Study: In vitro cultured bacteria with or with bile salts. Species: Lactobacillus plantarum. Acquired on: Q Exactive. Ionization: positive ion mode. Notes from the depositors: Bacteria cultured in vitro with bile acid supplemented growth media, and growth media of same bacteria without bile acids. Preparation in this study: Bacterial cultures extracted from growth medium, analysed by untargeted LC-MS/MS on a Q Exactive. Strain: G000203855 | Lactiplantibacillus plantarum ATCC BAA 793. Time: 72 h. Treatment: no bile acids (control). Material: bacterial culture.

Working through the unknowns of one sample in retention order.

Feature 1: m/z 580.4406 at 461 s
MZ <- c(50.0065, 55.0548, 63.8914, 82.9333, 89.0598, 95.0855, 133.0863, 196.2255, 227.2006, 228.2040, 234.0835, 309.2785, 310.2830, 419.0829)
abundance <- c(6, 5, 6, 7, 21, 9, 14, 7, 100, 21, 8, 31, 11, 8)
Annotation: Fragments with one fitting formula: 133.0863 C6H13O3+, 95.0855 C7H11+, 89.0598 C4H9O2+, 55.0548 C4H7+. Candidate ion formulas, none certain: C30H62NO9+ (55% of fragment height).

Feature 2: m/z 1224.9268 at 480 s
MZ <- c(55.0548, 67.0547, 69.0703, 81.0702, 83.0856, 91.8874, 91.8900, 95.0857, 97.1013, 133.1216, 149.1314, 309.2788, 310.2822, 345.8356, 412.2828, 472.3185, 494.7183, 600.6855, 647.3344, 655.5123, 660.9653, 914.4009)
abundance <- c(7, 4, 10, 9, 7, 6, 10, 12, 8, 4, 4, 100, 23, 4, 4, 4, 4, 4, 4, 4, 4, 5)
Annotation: Fragments with one fitting formula: 97.1013 C7H13+, 95.0857 C7H11+, 83.0856 C6H11+, 81.0702 C6H9+, 69.0703 C5H9+, 55.0548 C4H7+.

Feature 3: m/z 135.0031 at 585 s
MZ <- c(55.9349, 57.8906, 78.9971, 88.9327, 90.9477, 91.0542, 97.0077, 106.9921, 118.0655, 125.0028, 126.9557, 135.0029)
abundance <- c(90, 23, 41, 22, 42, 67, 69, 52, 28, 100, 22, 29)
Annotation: Unknown.
